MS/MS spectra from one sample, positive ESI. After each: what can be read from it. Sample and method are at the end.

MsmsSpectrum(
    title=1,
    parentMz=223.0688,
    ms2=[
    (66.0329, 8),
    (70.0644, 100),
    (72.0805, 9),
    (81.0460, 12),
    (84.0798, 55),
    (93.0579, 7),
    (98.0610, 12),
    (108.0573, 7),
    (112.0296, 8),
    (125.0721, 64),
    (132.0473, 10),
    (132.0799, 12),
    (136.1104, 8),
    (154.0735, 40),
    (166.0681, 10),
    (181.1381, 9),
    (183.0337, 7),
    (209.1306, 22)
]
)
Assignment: Ion C8H12N2NaO4+, likely [M+Na]+ of C8H12N2O4; structure open. Likely class: Carboxylic acids and derivatives. This ion alone may not settle the call. Estimated probability 0.81. tR 92 s.
Peaks:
154.0735: C7H10N2O2+•
125.0721: C6H9N2O+ loss of C2H3NaO3
98.0610: C5H8NO+
72.0805: C4H10N+
70.0644: C4H8N+

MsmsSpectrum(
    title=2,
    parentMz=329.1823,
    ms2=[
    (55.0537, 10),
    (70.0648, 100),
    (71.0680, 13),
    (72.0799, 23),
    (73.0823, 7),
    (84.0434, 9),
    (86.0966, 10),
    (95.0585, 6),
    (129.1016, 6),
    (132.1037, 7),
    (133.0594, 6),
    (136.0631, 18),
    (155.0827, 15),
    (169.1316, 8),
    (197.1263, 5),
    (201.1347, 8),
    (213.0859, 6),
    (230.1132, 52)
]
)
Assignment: [M+H]+ of C14H24N4O5; a weak lead is Val-Pro-Asn, CC(C)C(N)C(=O)N1CCCC1C(=O)NC(CC(N)=O)C(=O)O or something close to it. Estimated probability 0.52. tR 92 s.
Structure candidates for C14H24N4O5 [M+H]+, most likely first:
Val-Pro-Asn, CC(C)C(N)C(=O)N1CCCC1C(=O)NC(CC(N)=O)C(=O)O: 34%
none of these: 66%
Peaks:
230.1132: C9H16N3O4+ loss of C5H9NO
201.1347: C8H17N4O2+
155.0827: C7H11N2O2+
136.0631: C7H8N2O+•
129.1016: C6H13N2O+
86.0966: C5H12N+
70.0648: C4H8N+
55.0537: C4H7+

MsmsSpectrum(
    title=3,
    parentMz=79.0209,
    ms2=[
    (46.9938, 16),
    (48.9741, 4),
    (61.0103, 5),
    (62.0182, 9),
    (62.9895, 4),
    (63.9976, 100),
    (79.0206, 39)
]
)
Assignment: Likely Dimethyl sulfoxide, C[S+](C)[O-] (C2H6OS, [M+H]+). Estimated probability 0.78. tR 91 s.
Structure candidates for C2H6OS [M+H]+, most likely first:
Dimethyl sulfoxide, C[S+](C)[O-]: 78%
none of these: 22%
Peaks:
79.0206: C2H7OS+ (precursor)
62.9895: CH3OS+ loss of CH4
61.0103: C2H5S+ loss of H2O
48.9741: HOS+ loss of C2H6

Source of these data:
Source: Pseudomonas aeruginosa
MS platform: timsTOF Pro
Study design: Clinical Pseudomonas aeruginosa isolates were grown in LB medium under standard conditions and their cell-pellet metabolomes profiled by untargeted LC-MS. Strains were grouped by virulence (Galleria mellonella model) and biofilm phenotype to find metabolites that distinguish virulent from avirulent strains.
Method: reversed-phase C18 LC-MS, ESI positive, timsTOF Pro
Material: bacterial cell pellet
Strain: isolate F1864
Time: grown to OD600 about 2
Extract: methanol
Medium: LB medium
Data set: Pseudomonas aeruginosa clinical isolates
